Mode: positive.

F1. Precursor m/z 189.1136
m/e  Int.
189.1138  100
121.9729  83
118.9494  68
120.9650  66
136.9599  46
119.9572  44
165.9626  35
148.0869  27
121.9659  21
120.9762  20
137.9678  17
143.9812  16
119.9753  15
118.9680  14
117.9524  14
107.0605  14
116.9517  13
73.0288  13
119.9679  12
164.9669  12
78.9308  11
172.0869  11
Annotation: Ion formula C10H13N4+; adduct and structure open. This scan alone may not settle the call. Some main peaks are unassigned, so the spectrum may be mixed. tR 7.7 min.

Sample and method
Sample origin: Homo sapiens
Instrument: Q Exactive
Extract: ethanol-water (9:1)
Material: feces
Time: day 0
Method: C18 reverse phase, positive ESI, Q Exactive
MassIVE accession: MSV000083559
